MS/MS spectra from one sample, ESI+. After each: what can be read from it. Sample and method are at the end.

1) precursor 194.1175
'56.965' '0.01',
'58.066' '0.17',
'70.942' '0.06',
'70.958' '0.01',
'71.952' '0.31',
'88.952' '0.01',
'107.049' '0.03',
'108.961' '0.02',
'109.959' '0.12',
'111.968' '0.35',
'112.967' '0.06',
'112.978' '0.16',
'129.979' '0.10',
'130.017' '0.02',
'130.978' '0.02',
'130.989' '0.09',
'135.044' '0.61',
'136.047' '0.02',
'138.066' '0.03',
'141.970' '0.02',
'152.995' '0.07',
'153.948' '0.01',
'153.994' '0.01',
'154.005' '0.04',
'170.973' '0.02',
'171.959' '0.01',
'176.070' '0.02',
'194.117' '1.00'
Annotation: Likely formula C11H16NO2 ([M]+, ion C11H16NO2+). It comes off at 250 s.

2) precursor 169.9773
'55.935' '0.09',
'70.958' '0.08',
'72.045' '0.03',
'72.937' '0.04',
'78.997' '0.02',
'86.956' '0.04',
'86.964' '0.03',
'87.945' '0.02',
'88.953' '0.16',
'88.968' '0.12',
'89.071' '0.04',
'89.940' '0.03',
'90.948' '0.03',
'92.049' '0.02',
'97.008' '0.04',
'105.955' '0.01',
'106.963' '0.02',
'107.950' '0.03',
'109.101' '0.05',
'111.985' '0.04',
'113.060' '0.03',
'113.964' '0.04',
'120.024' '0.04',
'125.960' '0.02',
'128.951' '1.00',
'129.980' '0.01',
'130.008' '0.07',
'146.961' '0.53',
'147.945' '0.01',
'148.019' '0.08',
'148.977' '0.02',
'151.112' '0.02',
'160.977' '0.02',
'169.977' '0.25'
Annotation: Likely inorganic or metal-containing ion. Estimated probability 0.80. It comes off at 249 s.

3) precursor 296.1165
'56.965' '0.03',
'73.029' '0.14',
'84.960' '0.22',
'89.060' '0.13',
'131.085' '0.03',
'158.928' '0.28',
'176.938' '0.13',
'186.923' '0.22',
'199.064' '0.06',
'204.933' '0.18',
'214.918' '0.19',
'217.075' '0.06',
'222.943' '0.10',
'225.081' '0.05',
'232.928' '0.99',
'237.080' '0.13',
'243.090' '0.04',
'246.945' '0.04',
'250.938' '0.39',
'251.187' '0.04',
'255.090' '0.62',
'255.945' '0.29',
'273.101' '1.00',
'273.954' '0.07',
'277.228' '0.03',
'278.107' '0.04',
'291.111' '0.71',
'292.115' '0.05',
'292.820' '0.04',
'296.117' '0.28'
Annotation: Low-mass fragments fit 89.060 C4H9O2+, 73.029 C3H5O2+. No confident formula. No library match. It comes off at 249 s.

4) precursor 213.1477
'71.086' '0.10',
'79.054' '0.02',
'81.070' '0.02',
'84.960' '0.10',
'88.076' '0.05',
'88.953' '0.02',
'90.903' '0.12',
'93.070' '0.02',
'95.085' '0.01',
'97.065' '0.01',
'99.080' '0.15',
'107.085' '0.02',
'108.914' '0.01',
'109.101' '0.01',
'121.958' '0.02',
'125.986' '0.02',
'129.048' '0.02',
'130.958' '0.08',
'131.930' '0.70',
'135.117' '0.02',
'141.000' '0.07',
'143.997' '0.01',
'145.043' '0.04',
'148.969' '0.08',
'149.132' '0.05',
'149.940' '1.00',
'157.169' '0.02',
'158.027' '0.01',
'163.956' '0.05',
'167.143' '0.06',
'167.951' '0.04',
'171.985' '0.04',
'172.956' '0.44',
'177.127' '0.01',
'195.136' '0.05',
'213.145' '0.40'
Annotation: Likely inorganic or metal-containing ion. This scan alone may not settle the call. Estimated probability 0.71. It comes off at 244 s.

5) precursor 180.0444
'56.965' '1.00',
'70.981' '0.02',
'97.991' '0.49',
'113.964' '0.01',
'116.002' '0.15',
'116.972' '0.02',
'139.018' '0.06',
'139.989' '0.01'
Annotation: Likely calcium adduct ion: CaC6H10N3O+. Estimated probability 0.94. It comes off at 241 s.

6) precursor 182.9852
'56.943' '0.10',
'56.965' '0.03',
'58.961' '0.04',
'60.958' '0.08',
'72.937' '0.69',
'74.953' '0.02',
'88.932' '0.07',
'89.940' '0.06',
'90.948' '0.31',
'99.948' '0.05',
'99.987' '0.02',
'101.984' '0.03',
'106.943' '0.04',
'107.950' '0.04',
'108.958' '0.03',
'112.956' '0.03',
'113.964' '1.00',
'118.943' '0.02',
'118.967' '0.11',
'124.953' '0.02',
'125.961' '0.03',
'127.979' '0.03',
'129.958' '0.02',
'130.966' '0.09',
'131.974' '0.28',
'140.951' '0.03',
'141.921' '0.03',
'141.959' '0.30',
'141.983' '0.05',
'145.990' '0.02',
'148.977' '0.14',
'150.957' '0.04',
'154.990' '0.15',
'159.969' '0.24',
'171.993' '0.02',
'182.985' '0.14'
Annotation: Likely inorganic or metal-containing ion. Estimated probability 0.80. It comes off at 245 s.

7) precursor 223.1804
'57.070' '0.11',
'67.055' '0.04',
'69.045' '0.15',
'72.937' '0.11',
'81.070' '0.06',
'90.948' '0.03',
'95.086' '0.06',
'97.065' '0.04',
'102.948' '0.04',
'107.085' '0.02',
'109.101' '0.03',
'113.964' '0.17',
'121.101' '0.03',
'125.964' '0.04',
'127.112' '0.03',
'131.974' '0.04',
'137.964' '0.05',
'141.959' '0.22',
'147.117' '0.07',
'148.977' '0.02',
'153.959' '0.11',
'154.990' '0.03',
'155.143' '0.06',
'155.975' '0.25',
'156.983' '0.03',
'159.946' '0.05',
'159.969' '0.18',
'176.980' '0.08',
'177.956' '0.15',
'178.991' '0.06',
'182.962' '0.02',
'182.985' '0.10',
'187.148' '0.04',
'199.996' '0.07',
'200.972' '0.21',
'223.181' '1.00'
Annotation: Ion formula probably C13H23N2O+. Much of the strong signal is not assigned to this ion. It comes off at 240 s.

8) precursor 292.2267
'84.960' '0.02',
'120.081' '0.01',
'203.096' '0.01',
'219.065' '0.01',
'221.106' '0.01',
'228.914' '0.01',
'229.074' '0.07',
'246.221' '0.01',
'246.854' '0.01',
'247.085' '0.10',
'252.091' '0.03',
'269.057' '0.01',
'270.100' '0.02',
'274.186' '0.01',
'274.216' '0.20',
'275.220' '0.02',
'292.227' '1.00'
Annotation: Ion formula probably C18H30NO2+. This scan alone may not settle the call. It comes off at 238 s.

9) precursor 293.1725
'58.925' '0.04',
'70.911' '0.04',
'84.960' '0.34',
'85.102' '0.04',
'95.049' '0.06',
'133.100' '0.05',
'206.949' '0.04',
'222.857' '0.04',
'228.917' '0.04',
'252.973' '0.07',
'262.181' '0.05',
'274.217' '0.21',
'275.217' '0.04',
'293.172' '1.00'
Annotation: Ion formula probably C15H26NaO4+. This scan alone may not settle the call. It comes off at 244 s.

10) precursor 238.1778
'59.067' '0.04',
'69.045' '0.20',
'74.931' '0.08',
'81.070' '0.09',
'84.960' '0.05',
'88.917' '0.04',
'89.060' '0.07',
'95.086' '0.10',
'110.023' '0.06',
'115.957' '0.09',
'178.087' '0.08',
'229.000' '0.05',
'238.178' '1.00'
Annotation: Composition C12H25NNaO2+; not identified further. This ion alone may not settle the call. It comes off at 240 s.

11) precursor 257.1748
'55.055' '0.10' [C4H7+],
'67.055' '0.20' [C5H7+],
'69.070' '0.18' [C5H9+],
'81.070' '0.26' [C6H9+],
'83.086' '0.10' [C6H11+],
'85.065' '0.07' [C5H9O+],
'89.116' '0.04',
'93.070' '0.27' [C7H9+],
'95.086' '0.52' [C7H11+],
'97.065' '0.04' [C6H9O+],
'97.102' '0.06' [C7H13+],
'107.085' '0.08' [C8H11+],
'109.101' '0.31' [C8H13+],
'111.080' '0.07' [C7H11O+],
'119.086' '0.43' [C9H11+],
'121.101' '0.09' [C9H13+],
'121.946' '0.05',
'123.080' '0.24' [C8H11O+],
'133.101' '0.21' [C10H13+],
'135.117' '0.07' [C10H15+],
'137.096' '0.25' [C9H13O+],
'140.069' '0.07',
'147.117' '0.07' [C11H15+],
'151.148' '0.08' [C11H19+],
'157.101' '0.05' [C12H13+],
'161.133' '0.05' [C12H17+ loss of C2H8O4],
'175.148' '0.65' [C13H19+ loss of CH6O4],
'185.132' '0.20' [C14H17+ loss of H8O4],
'193.159' '0.46' [C13H21O+ loss of CH2O2 + H2O],
'203.143' '0.10' [C14H19O+ loss of 3 H2O],
'221.154' '0.22' [C14H21O2+ loss of 2 H2O],
'236.174' '0.04',
'240.196' '0.58',
'241.200' '0.05',
'257.174' '1.00' [C14H25O4+ precursor]
Annotation: A weak lead: FA 14:2;O2, C14H24O4, [M+H]+. Estimated probability 0.66. It comes off at 246 s.

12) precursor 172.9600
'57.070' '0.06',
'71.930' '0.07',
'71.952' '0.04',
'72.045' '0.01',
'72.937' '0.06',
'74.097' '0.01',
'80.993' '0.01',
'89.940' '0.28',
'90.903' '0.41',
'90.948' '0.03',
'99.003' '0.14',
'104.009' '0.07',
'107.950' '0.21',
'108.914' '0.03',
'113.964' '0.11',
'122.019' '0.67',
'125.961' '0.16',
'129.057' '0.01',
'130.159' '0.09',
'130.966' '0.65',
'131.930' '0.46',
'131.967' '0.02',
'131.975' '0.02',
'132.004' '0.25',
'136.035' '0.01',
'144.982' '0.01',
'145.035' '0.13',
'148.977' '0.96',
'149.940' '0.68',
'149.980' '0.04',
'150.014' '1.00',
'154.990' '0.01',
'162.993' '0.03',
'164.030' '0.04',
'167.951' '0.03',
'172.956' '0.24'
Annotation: Likely inorganic or metal-containing ion. Estimated probability 0.80. It comes off at 252 s.

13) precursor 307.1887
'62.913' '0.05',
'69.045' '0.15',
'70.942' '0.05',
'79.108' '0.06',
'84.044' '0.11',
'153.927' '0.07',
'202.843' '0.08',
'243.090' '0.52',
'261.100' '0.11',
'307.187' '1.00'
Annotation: Low-mass fragments fit 84.044 C4H6NO+, 69.045 C3H5N2+. Often a marker: 84.044 (glutamate or glutamine fragment); isomers are possible. No confident formula. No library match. It comes off at 244 s.

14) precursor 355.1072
'59.050' '0.30' [C3H7O+],
'69.034' '0.07' [C4H5O+],
'69.045' '0.03',
'81.070' '0.06' [C6H9+],
'87.044' '0.06' [C4H7O2+],
'95.085' '0.09' [C7H11+],
'106.065' '0.05' [C7H8N+],
'107.086' '0.04' [C8H11+],
'121.101' '0.06' [C9H13+],
'135.080' '0.04',
'135.117' '0.26' [C10H15+],
'145.101' '0.08' [C11H13+],
'163.112' '0.47' [C11H15O+],
'168.076' '0.06' [C7H10N3O2+],
'169.964' '0.04',
'181.123' '0.05' [C11H17O2+],
'200.081' '0.06',
'218.869' '0.14',
'227.128' '0.66' [C12H19O4+],
'229.072' '0.05' [C11H9N4O2+],
'243.089' '0.22',
'244.096' '0.10',
'257.103' '0.15' [C13H13N4O2+ loss of CH6O3S],
'258.863' '0.18',
'259.119' '0.88' [C13H15N4O2+ loss of CH4O3S],
'273.063' '0.09' [C12H9N4O4+ loss of C2H10OS],
'289.074' '0.04' [C13H13N4O2S+ loss of CH6O3],
'290.075' '0.23',
'291.074' '0.15',
'305.070' '1.00' [C13H13N4O3S+ loss of CH6O2],
'308.900' '0.21',
'313.094' '0.06',
'323.081' '0.05' [C13H15N4O4S+ loss of CH4O],
'331.916' '0.06'
Annotation: Likely formula C14H18N4O5S ([M+H]+, ion C14H19N4O5S+). This scan alone may not settle the call. Estimated probability 0.89. It comes off at 248 s.

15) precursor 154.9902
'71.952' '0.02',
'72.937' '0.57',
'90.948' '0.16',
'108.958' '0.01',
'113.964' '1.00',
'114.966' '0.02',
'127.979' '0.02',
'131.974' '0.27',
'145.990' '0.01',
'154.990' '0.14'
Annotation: Likely inorganic or metal-containing ion. Estimated probability 0.80. It comes off at 242 s.

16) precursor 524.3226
'53.915' '0.03',
'59.049' '0.03' [C3H7O+],
'73.029' '0.07' [C3H5O2+],
'87.044' '0.16' [C4H7O2+],
'89.060' '0.26',
'133.086' '0.06',
'159.083' '0.04',
'328.228' '0.06' [C21H30NO2+],
'360.254' '0.63' [C22H34NO3+],
'524.323' '1.00' [C28H46NO8+ precursor]
Annotation: Ion formula probably C28H46NO8+. Estimated probability 0.64. It comes off at 244 s.

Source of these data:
Mass spectrometer: Q Exactive
Run type: blank
Method: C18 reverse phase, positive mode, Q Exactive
Dataset: ONR Primary - plasma
